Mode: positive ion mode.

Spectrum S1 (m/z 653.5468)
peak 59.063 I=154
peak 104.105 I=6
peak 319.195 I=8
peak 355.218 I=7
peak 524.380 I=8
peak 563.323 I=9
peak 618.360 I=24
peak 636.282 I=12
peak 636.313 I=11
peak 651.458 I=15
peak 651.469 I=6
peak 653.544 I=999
Tentative composition C38H73N2O6+. Another ion of the same compound would help confirm this. Observed at 2.4 min.

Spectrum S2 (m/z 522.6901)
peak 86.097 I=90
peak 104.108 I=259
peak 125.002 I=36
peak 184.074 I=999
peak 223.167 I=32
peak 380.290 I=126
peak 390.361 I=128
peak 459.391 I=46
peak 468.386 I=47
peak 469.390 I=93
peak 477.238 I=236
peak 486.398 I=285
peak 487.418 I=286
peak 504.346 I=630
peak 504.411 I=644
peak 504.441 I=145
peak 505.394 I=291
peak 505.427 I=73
Low-mass fragments fit 104.108 C5H14NO+, 86.097 C5H12N+. Often a marker: 104.108 (choline); isomers are possible. Observed at 2.4 min.

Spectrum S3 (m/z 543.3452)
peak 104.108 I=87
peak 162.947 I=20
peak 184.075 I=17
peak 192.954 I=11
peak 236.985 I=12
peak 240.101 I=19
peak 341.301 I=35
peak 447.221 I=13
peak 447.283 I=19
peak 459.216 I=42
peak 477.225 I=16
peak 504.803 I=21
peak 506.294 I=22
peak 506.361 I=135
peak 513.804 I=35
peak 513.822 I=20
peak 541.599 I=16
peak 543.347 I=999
Low-mass fragments fit 104.108 C5H14NO+. Often a marker: 104.108 (choline); isomers are possible. Observed at 2.4 min.

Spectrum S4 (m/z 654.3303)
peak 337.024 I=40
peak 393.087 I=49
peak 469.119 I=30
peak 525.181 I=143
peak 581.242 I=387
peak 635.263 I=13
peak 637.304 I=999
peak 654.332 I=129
Tentatively CC(C)(C)c1ccc(OP2(=O)OCC3(CO2)COP(=O)(Oc2ccc(C(C)(C)C)cc2C(C)(C)C)OC3)c(C(C)(C)C)c1 (C33H50O8P2, [M+NH4]+). Observed at 2.6 min.
Fragment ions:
393.087 C15H23O8P2+
525.181 C25H35O8P2+
581.242 C29H43O8P2+
637.304 C33H51O8P2+
654.332 C33H54NO8P2+ precursor
Candidates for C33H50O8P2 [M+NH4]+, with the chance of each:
CC(C)(C)c1ccc(OP2(=O)OCC3(CO2)COP(=O)(Oc2ccc(C(C)(C)C)cc2C(C)(C)C)OC3)c(C(C)(C)C)c1 63%
none of these 37%

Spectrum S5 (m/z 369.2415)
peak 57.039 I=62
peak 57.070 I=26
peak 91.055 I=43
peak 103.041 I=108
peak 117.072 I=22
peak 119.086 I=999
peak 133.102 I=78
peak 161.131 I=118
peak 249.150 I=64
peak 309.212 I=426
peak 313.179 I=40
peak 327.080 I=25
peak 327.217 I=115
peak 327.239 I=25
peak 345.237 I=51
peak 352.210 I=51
Low-mass fragments fit 133.102 C10H13+, 119.086 C9H11+. Observed at 2.6 min.

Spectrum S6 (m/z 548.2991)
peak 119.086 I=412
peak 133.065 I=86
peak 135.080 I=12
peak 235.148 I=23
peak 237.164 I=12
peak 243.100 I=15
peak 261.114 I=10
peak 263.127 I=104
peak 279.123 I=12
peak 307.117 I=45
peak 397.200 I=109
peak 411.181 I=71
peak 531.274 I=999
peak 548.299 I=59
Ion C33H42NO6+, likely [M+NH4]+ of C33H38O6; structure open. Observed at 2.6 min.
Fragment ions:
119.086 C9H11+
133.065 C9H9O+
263.127 C15H19O4+
307.117 C16H19O6+
397.200 C24H29O5+
411.181 C24H27O6+
531.274 C33H39O6+
548.299 C33H42NO6+ precursor

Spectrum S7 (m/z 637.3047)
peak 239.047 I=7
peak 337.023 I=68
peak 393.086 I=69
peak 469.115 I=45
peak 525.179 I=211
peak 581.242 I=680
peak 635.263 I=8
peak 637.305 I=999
Tentative composition C33H51O8P2+. Another ion of the same compound would help confirm this. Observed at 2.6 min.
Fragment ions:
337.023 C11H15O8P2+
393.086 C15H23O8P2+
469.115 C21H27O8P2+
525.179 C25H35O8P2+
581.242 C29H43O8P2+
637.305 C33H51O8P2+ precursor

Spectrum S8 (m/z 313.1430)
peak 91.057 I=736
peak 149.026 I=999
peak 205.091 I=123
Ion formula C19H21O4+; adduct and structure open. A better scan would help confirm this. Much of the strong signal is not assigned to this ion. Observed at 2.9 min.

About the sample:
Source: Homo sapiens
This injection: clinical group: metabolic syndrome; time: visit 4; material: plasma
Study: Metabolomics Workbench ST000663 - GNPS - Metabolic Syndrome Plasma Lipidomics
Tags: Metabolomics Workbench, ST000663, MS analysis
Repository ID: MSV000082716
